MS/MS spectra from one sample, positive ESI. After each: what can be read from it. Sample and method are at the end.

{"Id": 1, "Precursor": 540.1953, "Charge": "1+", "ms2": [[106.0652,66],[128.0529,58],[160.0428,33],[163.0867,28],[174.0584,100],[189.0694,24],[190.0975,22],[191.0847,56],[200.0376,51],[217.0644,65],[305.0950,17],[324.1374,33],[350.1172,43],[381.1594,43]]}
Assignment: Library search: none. Tentative formulas, best first: C31H30N3O4S+ (score 0.24, explains 100%). Low-mass fragments fit 106.0652 C7H8N+. Retention 8.5 min.

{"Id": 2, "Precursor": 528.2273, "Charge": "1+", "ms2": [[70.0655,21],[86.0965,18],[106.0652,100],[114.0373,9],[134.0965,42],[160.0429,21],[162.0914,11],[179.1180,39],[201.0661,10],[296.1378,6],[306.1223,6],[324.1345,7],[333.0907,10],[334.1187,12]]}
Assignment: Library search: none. Formula: undetermined. Low-mass fragments fit 134.0965 C9H12N+, 106.0652 C7H8N+, 86.0965 C5H12N+, 70.0655 C4H8N+. Retention 8.5 min.

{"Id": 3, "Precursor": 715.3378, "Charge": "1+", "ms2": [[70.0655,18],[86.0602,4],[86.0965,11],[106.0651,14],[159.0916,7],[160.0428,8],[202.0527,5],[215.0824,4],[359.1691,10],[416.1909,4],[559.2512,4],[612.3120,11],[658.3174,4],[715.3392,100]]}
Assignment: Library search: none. Formula: undetermined. Low-mass fragments fit 159.0916 C10H11N2+, 106.0651 C7H8N+, 86.0965 C5H12N+, 86.0602 C4H8NO+, 70.0655 C4H8N+. Retention 8.5 min.

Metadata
Mass spectrometer: Q Exactive
Study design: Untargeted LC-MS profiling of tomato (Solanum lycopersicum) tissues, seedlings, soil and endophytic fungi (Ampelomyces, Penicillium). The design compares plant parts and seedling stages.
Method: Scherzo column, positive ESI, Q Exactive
Run type: blank
Title: Tomato Endophyte Positive Mode
Tags: Tomato, Endophyte
